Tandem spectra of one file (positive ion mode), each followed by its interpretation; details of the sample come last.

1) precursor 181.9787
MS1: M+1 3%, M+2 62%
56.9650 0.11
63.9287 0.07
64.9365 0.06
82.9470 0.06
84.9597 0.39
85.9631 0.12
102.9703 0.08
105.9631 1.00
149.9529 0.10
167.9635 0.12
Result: Reads as inorganic or metal-containing ion. (p = 0.80). Retention 9.4 min. Energy setting: 60.

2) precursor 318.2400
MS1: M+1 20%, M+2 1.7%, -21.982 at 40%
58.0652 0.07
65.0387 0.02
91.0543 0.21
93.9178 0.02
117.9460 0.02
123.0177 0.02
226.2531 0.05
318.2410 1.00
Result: Formula candidates: C18H33NNaO2+ (73% of fragment height). Small ions: 91.0543 C7H7+, 65.0387 C5H5+, 58.0652 C3H8N+. Often a marker: 91.0543 (benzyl or tropylium); isomers are possible. Retention 9.4 min. Energy setting: 60.

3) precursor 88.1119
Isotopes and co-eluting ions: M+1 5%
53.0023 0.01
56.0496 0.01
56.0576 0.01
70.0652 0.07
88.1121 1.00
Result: The ion is C5H14N+. Retention 9.4 min. Energy setting: 60.

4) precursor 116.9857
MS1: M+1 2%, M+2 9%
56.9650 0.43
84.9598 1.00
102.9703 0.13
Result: Reads as inorganic or metal-containing ion. (p = 0.80). Retention 9.5 min. Energy setting: 60.

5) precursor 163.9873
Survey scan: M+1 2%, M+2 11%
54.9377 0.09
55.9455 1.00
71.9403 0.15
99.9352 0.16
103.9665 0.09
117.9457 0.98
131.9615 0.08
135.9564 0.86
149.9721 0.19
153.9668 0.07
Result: Reads as inorganic or metal-containing ion. (p = 0.80). Retention 9.4 min. Energy setting: 60.

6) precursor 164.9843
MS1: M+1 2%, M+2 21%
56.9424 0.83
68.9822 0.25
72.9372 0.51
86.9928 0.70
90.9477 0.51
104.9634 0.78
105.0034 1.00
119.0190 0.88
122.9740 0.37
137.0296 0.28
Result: Reads as inorganic or metal-containing ion. (p = 0.80). Retention 9.5 min. Energy setting: 60.

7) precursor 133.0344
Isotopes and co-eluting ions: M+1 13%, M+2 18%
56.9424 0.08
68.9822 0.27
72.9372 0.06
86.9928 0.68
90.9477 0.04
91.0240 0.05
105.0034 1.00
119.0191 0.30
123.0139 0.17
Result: Probably not a sample metabolite as such: magnesium adduct ion, MgC3H9O4+. (p = 0.97). Retention 9.5 min. Energy setting: 60.

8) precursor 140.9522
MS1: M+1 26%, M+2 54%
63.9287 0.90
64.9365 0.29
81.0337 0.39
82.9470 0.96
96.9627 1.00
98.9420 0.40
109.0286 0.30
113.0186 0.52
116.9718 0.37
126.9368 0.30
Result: Mass differences fit C2H2O to 98.9420, CO2 to 96.9627. Retention 9.5 min. Energy setting: 60.

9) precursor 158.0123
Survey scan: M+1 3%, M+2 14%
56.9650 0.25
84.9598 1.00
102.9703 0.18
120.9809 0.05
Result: Reads as inorganic or metal-containing ion. (p = 0.80). Retention 9.4 min. Energy setting: 60.

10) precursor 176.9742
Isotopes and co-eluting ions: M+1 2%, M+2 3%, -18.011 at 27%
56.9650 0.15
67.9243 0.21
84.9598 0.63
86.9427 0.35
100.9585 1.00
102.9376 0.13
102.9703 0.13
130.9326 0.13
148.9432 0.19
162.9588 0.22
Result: Reads as inorganic or metal-containing ion. (p = 0.80). Retention 9.5 min. Energy setting: 60.

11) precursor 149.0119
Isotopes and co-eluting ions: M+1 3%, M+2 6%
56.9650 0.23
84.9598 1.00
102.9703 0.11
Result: Probably not a sample metabolite as such: calcium adduct ion, CaC3H9O4+. (p = 0.96). Retention 9.4 min. Energy setting: 60.

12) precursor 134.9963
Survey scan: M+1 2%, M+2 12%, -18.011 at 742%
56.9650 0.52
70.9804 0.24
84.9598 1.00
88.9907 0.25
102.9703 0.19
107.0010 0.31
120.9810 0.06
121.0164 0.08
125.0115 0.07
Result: Probably not a sample metabolite as such: calcium adduct ion, CaC2H7O4+. (p = 0.78). Retention 9.5 min. Energy setting: 60.

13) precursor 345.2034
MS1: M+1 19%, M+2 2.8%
56.9647 0.02
57.0700 0.01 C4H9+
80.9479 0.01
84.9594 0.02
91.0542 0.01 C7H7+
166.0931 0.01
244.1438 0.04 C14H21NaO2+•
249.0014 0.01
289.1413 0.04 C15H22NaO4+
345.2039 1.00 C19H30NaO4+ precursor
Result: Tentative composition C19H30NaO4+. This scan alone may not settle the call. (p = 0.69). Retention 9.5 min. Energy setting: 60.

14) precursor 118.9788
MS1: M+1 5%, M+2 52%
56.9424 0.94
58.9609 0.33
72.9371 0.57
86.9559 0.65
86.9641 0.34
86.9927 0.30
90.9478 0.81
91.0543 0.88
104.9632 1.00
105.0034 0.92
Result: Mass differences fit C2H4 to 90.9478, C2H6O to 72.9371. Retention 9.5 min. Energy setting: 60.

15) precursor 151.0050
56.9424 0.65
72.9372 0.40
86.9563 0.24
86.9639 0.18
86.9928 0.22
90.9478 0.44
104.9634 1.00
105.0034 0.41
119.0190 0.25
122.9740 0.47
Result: Reads as inorganic or metal-containing ion. (p = 0.80) The spectrum may be mixed. Retention 9.4 min. Energy setting: 60.

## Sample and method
MS platform: Thermo Q Exactive Orbitrap
Method: positive mode, data-dependent top5 MS2
Run type: pooled QC
Sample: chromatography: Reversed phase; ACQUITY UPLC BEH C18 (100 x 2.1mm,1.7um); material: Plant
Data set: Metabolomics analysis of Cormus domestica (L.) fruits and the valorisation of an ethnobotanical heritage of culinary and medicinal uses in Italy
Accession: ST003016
